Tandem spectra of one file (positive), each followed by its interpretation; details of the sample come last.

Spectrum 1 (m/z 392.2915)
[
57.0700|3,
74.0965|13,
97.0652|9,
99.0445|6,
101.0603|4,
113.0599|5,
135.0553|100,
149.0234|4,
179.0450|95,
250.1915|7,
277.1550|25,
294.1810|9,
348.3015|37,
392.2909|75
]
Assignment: C22H38N3O3+; most likely C22H37N3O3 as [M+H]+. No structure assigned. Estimated probability 0.79. RT 336 s.
Fragment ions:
392.2909 = C22H38N3O3+ (precursor)
348.3015 = C21H38N3O+
294.1810 = C15H24N3O3+
277.1550 = C15H21N2O3+
250.1915 = C14H24N3O+
179.0450 = C8H7N2O3+
149.0234 = C8H5O3+
135.0553 = C7H7N2O+
113.0599 = C6H9O2+
101.0603 = C5H9O2+
99.0445 = C5H7O2+
97.0652 = C6H9O+
74.0965 = C4H12N+

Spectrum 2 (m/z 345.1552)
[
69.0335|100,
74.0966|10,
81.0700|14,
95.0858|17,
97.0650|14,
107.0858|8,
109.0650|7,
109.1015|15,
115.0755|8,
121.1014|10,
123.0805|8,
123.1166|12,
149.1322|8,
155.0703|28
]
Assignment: Best ion formula, uncertain: C16H25O8+. Estimated probability 0.59. RT 281 s.
Fragment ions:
155.0703 = C8H11O3+
149.1322 = C11H17+
123.1166 = C9H15+
123.0805 = C8H11O+
121.1014 = C9H13+
115.0755 = C6H11O2+
109.1015 = C8H13+
109.0650 = C7H9O+
107.0858 = C8H11+
97.0650 = C6H9O+
95.0858 = C7H11+
81.0700 = C6H9+
69.0335 = C4H5O+

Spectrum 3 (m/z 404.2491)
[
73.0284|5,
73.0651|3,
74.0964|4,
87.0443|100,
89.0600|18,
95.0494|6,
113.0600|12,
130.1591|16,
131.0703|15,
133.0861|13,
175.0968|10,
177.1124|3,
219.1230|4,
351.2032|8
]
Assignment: Best ion formula, uncertain: C16H38NO10+. This ion alone may not settle the call. Estimated probability 0.54. RT 181 s.
Fragment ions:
219.1230 = C10H19O5+
175.0968 = C8H15O4+
133.0861 = C6H13O3+
131.0703 = C6H11O3+
130.1591 = C8H20N+
113.0600 = C6H9O2+
95.0494 = C6H7O+
89.0600 = C4H9O2+
87.0443 = C4H7O2+
74.0964 = C4H12N+
73.0284 = C3H5O2+

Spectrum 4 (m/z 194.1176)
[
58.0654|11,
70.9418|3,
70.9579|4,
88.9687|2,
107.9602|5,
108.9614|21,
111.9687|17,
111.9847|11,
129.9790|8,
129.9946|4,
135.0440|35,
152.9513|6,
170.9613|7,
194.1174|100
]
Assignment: Ion formula C11H16NO2+; adduct and structure open. RT 722 s.

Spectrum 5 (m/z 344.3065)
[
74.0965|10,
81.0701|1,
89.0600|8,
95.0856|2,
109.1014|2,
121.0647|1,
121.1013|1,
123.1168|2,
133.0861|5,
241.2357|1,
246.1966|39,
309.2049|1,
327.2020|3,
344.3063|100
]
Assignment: Small ions: 133.0861 C6H13O3+, 109.1014 C8H13+, 95.0856 C7H11+, 89.0600 C4H9O2+, 74.0965 C4H12N+. RT 393 s.

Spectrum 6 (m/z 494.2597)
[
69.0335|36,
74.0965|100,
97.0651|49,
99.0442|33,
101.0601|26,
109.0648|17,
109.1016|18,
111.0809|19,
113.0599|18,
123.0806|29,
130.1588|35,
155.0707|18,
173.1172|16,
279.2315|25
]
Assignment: Candidate ion formulas, none certain: C22H40NO11+ (score 0.78, explains 100%); C26H40NO6S+ (score 0.12, explains 100%). If C22H40NO11+: assigned ions: 279.2315 C18H31O2+, 173.1172 C9H17O3+, 155.0707 C8H11O3+, 123.0806 C8H11O+, 113.0599 C6H9O2+, 111.0809 C7H11O+, 109.1016 C8H13+, 109.0648 C7H9O+, 101.0601 C5H9O2+, 99.0442 C5H7O2+, 97.0651 C6H9O+, 69.0335 C4H5O+. RT 313 s.

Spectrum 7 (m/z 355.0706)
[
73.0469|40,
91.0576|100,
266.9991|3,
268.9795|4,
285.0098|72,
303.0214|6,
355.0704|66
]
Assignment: Reads as siloxane background ion. Estimated probability 0.95. RT 777 s.

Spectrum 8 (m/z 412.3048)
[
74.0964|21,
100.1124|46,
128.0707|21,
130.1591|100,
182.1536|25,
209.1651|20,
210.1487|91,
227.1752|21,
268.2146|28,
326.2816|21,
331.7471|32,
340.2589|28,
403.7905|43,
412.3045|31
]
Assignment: Small ions: 130.1591 C8H20N+, 128.0707 C6H10NO2+, 100.1124 C6H14N+, 74.0964 C4H12N+. RT 225 s.

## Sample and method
Source given for the study: Cyanobacteria
Mass spectrometer: Q Exactive
Preparation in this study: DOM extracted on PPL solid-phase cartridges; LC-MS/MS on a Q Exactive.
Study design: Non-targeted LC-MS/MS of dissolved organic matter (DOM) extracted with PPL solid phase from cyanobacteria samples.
Extract: PPL solid phase extraction
Material: dissolved organic matter PPL extract
Title: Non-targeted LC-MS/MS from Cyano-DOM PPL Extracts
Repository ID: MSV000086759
